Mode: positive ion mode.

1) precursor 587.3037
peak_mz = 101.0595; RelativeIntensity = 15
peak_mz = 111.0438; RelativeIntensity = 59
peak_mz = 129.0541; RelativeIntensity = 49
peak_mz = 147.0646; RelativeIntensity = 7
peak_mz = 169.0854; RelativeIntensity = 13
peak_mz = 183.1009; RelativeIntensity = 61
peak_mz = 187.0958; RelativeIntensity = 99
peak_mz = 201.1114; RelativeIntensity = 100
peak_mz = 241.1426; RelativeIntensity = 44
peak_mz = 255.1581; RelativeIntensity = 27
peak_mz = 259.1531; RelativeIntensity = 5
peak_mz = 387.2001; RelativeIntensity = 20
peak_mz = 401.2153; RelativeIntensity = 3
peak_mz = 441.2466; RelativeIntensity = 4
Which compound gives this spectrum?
Best ion formula, uncertain: C29H47O12+. Retention 9.5 min.
Assigned peaks: 387.2001 C19H31O8+; 259.1531 C13H23O5+; 255.1581 C14H23O4+; 241.1426 C13H21O4+; 201.1114 C10H17O4+; 187.0958 C9H15O4+; 183.1009 C10H15O3+; 169.0854 C9H13O3+; 147.0646 C6H11O4+; 129.0541 C6H9O3+; 111.0438 C6H7O2+; 101.0595 C5H9O2+

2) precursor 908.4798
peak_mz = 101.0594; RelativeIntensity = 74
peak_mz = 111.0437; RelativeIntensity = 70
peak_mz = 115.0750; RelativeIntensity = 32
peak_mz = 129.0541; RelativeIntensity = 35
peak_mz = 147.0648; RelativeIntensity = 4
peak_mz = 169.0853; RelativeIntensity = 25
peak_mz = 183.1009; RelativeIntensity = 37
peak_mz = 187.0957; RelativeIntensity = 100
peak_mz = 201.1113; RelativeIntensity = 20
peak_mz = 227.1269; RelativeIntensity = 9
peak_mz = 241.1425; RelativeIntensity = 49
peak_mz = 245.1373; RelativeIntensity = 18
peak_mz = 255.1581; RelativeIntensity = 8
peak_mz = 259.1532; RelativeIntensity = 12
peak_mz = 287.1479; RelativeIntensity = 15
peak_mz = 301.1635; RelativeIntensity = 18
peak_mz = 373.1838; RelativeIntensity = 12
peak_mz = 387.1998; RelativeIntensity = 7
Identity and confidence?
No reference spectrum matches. Formula: undetermined. Small ions: 129.0541 C6H9O3+, 115.0750 C6H11O2+, 111.0437 C6H7O2+, 101.0594 C5H9O2+. Retention 9.5 min.

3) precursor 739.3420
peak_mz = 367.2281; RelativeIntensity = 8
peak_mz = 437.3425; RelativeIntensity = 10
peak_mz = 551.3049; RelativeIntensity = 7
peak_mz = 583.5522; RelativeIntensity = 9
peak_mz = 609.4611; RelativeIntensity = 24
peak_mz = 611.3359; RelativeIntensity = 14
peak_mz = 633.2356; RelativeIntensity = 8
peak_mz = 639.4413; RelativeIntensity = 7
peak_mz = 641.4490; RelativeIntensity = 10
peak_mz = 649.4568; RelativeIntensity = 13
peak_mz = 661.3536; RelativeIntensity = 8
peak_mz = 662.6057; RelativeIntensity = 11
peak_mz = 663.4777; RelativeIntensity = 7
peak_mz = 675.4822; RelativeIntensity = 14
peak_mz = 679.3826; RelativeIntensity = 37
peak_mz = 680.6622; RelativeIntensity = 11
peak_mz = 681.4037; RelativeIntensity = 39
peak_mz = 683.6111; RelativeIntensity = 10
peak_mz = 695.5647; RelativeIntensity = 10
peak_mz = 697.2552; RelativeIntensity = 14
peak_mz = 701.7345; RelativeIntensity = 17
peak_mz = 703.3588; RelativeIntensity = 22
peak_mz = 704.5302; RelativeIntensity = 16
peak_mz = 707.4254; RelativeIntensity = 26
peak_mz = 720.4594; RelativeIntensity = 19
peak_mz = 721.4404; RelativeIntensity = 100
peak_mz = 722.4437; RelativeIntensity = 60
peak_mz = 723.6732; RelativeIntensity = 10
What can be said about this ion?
Best ion formula, uncertain: C42H52NaO10+. Much of the strong signal is not assigned to this ion. Retention 9.6 min.

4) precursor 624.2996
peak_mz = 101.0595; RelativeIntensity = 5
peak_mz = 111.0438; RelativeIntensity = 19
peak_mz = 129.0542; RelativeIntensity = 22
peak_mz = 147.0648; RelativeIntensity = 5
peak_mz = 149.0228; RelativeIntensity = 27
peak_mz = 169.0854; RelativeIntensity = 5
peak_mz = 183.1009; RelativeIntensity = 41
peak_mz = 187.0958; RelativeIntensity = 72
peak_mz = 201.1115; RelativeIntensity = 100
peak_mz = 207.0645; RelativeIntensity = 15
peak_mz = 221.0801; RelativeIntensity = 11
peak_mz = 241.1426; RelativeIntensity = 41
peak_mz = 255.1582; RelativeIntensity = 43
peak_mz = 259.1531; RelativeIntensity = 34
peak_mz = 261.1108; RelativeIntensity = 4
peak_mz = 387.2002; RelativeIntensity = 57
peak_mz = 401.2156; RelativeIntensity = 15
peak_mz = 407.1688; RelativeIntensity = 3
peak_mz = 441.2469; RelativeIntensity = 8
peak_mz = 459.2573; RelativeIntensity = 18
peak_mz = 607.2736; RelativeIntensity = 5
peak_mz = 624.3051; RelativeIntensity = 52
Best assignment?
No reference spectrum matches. Tentative formulas, best first: C31H46NO12+, score 0.84. If C31H46NO12+: assigned ions: 607.2736 C31H43O12+, 459.2573 C23H39O9+, 441.2469 C23H37O8+, 401.2156 C20H33O8+, 387.2002 C19H31O8+, 261.1108 C15H17O4+, 259.1531 C13H23O5+, 255.1582 C14H23O4+, 241.1426 C13H21O4+, 221.0801 C12H13O4+, 207.0645 C11H11O4+, 201.1115 C10H17O4+, 187.0958 C9H15O4+, 183.1009 C10H15O3+, 169.0854 C9H13O3+, 149.0228 C8H5O3+, 147.0648 C6H11O4+, 129.0542 C6H9O3+, 111.0438 C6H7O2+, 101.0595 C5H9O2+. Retention 9.8 min.

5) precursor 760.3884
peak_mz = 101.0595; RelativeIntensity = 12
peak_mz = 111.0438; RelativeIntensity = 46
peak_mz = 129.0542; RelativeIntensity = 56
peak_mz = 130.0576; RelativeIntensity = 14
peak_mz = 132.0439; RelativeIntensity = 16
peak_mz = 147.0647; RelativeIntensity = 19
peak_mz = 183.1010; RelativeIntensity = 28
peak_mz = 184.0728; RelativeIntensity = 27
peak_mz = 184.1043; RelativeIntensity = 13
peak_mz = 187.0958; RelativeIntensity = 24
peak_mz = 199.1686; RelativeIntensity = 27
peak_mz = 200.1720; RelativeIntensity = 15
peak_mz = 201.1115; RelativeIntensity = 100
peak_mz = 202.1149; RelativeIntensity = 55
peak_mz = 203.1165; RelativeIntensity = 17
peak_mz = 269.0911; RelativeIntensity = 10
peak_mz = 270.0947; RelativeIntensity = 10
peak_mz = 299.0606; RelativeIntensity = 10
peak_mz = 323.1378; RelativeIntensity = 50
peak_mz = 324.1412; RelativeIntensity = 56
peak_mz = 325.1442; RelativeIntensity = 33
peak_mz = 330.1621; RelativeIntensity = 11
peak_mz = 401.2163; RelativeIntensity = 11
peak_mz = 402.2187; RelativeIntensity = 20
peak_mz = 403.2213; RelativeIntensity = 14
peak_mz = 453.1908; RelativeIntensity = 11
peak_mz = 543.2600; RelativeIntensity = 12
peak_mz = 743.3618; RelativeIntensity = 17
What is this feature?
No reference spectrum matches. Formula: undetermined. Neutral losses: NH3 to 743.3618. Small ions: 129.0542 C6H9O3+, 111.0438 C6H7O2+, 101.0595 C5H9O2+. Retention 10.0 min.

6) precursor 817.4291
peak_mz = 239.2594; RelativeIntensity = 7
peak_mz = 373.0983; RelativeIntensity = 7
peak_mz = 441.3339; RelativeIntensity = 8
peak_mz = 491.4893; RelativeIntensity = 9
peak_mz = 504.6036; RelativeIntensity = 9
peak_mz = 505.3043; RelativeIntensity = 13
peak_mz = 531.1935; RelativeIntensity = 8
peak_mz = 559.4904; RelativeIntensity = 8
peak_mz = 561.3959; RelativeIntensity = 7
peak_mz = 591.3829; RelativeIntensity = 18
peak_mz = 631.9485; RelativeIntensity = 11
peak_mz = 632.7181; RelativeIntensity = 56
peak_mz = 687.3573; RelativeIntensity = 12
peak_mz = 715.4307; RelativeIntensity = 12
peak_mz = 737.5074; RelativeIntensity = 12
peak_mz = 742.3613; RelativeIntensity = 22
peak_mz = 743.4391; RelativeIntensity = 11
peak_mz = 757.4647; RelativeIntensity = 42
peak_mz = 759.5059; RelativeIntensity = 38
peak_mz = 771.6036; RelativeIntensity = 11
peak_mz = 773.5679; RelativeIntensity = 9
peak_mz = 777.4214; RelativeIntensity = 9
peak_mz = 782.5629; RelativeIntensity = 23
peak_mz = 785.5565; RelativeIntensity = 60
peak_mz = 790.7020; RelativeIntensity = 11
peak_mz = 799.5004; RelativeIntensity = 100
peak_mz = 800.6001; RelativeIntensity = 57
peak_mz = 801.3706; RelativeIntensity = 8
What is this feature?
Best ion formula, uncertain: C39H65N2O16+. This ion alone may not settle the call. Much of the strong signal is not assigned to this ion. Retention 10.3 min.

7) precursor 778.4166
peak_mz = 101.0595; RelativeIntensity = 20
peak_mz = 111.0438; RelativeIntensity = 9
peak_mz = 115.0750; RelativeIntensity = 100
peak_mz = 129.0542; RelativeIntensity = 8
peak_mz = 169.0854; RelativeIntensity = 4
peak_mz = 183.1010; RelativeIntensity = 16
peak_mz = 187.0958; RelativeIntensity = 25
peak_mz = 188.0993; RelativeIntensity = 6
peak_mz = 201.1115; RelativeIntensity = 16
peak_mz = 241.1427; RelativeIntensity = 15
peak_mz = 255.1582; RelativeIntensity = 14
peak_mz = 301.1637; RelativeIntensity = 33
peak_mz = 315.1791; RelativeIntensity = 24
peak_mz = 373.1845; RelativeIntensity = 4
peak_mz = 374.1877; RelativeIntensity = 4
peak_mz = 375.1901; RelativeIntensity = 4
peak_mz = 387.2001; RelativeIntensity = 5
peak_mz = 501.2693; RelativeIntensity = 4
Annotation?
Best ion formula, uncertain: C37H64NO16+. Retention 10.4 min.
Assigned peaks: 501.2693 C25H41O10+; 387.2001 C19H31O8+; 315.1791 C16H27O6+; 301.1637 C15H25O6+; 255.1582 C14H23O4+; 241.1427 C13H21O4+; 201.1115 C10H17O4+; 187.0958 C9H15O4+; 183.1010 C10H15O3+; 169.0854 C9H13O3+; 129.0542 C6H9O3+; 115.0750 C6H11O2+; 111.0438 C6H7O2+; 101.0595 C5H9O2+

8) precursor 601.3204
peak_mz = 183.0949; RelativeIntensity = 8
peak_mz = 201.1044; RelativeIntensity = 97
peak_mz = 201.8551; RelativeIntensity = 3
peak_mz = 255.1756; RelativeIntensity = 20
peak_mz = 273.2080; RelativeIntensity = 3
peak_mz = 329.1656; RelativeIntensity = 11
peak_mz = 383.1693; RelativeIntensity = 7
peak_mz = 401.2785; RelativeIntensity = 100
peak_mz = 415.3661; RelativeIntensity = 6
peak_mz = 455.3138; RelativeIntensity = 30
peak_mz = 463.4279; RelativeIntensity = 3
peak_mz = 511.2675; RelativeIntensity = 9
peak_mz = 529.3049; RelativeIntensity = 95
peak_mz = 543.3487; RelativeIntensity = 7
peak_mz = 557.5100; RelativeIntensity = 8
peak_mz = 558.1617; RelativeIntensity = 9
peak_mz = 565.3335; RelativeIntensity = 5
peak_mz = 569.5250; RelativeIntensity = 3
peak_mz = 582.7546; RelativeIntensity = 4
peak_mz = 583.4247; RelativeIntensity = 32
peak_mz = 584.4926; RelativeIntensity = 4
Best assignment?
Composition C30H49O12+; not identified further. A better scan would help confirm this. Retention 10.4 min.

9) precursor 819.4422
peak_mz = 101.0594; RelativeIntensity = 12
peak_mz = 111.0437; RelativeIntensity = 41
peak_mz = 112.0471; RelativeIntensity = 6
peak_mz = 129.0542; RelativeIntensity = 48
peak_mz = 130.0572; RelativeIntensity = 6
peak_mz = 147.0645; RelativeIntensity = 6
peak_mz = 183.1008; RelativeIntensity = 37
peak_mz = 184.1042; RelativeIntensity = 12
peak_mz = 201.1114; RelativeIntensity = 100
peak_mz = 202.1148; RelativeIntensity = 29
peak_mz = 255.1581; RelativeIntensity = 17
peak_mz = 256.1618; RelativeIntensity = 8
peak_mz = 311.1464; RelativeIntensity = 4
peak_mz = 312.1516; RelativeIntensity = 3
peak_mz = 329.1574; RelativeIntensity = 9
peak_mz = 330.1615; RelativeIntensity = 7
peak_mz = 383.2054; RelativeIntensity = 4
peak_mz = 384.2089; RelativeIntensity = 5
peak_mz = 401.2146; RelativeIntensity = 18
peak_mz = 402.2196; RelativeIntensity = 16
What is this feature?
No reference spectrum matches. Formula: undetermined. Small ions: 129.0542 C6H9O3+, 111.0437 C6H7O2+, 101.0594 C5H9O2+. Retention 10.5 min.

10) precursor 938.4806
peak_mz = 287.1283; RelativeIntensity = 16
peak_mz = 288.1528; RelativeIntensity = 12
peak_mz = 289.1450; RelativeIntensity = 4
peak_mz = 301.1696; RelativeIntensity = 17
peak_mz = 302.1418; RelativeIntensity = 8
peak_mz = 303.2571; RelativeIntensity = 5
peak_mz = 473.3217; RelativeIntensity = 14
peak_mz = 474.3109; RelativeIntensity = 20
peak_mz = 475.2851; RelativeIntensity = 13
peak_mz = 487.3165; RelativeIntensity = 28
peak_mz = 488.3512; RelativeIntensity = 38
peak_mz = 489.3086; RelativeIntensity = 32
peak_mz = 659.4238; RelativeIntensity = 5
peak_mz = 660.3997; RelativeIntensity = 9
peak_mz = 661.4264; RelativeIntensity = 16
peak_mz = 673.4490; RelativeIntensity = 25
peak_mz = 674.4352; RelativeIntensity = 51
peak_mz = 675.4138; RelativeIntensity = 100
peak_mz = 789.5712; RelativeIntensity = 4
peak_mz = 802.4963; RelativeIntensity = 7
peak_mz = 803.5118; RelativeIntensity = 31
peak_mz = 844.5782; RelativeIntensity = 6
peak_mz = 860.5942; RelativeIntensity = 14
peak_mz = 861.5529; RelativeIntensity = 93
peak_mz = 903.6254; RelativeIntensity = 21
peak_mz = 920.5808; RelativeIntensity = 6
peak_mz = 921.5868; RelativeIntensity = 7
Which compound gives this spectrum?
Best ion formula, uncertain: C44H74NO20+. The selected precursor is its M+2 isotope peak. Retention 10.6 min.

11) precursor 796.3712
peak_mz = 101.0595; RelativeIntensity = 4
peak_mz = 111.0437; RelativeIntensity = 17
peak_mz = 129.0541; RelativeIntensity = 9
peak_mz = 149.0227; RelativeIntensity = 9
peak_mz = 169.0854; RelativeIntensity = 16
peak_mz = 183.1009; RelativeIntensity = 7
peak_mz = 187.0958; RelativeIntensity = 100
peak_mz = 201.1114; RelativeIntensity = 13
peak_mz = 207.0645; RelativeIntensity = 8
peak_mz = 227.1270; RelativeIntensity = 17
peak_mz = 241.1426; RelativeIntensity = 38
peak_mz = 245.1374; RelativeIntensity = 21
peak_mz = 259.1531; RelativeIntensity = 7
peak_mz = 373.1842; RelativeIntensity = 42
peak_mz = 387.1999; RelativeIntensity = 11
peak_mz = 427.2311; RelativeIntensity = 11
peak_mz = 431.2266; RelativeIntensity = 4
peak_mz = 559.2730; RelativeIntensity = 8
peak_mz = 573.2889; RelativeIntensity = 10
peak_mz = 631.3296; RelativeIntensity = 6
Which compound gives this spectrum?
Best ion formula, uncertain: C39H58NO16+. Retention 10.6 min.
Assigned peaks: 631.3296 C31H51O13+ (loss of C8H7NO3); 573.2889 C28H45O12+; 559.2730 C27H43O12+; 427.2311 C22H35O8+; 387.1999 C19H31O8+; 373.1842 C18H29O8+; 259.1531 C13H23O5+; 245.1374 C12H21O5+; 241.1426 C13H21O4+; 227.1270 C12H19O4+; 207.0645 C11H11O4+; 201.1114 C10H17O4+; 187.0958 C9H15O4+; 183.1009 C10H15O3+; 169.0854 C9H13O3+; 149.0227 C8H5O3+; 129.0541 C6H9O3+; 111.0437 C6H7O2+

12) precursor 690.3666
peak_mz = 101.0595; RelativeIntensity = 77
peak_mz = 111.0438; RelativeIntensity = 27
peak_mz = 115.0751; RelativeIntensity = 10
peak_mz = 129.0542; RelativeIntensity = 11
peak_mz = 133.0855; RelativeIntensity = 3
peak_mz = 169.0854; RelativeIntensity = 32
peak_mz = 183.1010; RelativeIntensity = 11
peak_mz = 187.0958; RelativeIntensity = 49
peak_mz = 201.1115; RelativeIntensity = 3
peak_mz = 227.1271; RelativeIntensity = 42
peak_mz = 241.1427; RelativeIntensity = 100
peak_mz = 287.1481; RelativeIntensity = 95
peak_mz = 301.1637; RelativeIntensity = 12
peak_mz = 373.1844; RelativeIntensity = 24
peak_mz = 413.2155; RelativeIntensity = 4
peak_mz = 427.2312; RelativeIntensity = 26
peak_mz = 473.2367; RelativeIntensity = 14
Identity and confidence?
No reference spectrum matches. Tentative formulas, best first: C33H56NO14+, score 0.66. Top candidate: [M+NH4]+ of C33H52O14. If C33H56NO14+: main product ions: 473.2367 C23H37O10+, 427.2312 C22H35O8+, 413.2155 C21H33O8+, 373.1844 C18H29O8+, 301.1637 C15H25O6+, 287.1481 C14H23O6+, 241.1427 C13H21O4+, 227.1271 C12H19O4+, 187.0958 C9H15O4+, 183.1010 C10H15O3+, 169.0854 C9H13O3+, 129.0542 C6H9O3+, 115.0751 C6H11O2+, 111.0438 C6H7O2+, 101.0595 C5H9O2+. Retention 10.6 min.

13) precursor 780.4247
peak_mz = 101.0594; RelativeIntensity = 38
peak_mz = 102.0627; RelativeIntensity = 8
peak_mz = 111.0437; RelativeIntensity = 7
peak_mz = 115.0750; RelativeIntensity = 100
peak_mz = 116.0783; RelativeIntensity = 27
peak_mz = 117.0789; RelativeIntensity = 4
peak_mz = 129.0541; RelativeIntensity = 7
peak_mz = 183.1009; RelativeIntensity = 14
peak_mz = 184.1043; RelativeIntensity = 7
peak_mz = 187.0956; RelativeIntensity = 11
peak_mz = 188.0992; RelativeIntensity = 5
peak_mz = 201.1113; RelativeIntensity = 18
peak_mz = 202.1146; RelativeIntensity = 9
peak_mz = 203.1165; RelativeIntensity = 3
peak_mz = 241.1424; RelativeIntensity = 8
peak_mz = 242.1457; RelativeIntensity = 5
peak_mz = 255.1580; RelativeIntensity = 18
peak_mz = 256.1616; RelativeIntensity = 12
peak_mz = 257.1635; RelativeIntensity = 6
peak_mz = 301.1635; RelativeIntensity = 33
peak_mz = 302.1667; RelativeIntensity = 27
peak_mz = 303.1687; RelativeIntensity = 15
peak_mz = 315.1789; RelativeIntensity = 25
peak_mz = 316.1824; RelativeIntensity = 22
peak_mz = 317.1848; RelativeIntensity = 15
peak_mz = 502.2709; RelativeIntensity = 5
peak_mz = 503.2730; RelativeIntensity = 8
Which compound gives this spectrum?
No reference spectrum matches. Formula: undetermined. Small ions: 129.0541 C6H9O3+, 115.0750 C6H11O2+, 111.0437 C6H7O2+, 101.0594 C5H9O2+. Retention 10.6 min.

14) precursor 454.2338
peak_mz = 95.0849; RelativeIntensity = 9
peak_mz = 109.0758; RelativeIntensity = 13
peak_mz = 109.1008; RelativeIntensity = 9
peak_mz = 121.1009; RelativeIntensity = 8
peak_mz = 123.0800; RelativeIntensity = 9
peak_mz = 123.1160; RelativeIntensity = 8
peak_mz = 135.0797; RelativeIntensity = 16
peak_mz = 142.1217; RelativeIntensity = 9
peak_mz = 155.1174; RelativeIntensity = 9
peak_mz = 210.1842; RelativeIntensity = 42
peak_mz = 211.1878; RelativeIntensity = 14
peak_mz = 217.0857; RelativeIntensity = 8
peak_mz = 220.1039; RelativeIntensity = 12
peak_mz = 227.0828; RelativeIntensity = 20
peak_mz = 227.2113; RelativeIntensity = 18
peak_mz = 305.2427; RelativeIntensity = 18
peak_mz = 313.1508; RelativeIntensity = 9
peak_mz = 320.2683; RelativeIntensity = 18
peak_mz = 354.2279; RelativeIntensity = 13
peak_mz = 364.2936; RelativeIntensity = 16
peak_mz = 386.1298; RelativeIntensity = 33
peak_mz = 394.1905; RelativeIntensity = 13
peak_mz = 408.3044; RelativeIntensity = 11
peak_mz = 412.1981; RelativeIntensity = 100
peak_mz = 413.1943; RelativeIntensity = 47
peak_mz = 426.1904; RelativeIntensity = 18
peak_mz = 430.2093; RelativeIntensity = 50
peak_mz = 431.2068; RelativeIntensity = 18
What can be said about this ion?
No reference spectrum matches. Formula: undetermined. Small ions: 155.1174 C8H15N2O+, 123.1160 C9H15+, 123.0800 C8H11O+, 121.1009 C9H13+, 109.1008 C8H13+, 109.0758 C6H9N2+, 95.0849 C7H11+. Retention 10.7 min.

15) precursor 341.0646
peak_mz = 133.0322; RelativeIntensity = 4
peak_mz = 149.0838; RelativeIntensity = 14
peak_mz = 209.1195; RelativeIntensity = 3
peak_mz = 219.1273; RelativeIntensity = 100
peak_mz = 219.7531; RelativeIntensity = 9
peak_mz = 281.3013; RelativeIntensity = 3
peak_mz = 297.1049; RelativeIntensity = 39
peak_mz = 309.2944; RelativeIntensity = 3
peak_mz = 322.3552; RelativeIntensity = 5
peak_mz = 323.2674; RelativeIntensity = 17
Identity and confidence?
Composition C18H13O7+; not identified further. A better scan would help confirm this. Much of the strong signal is not assigned to this ion. Retention 10.9 min.

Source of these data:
Organism or sample type: Homo sapiens
Acquired on: LTQ Orbitrap Velos
Material: primary lung fibroblasts
Time: 0 h
Method: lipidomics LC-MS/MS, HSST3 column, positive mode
Treatment: icMERS-CoV infection
Title: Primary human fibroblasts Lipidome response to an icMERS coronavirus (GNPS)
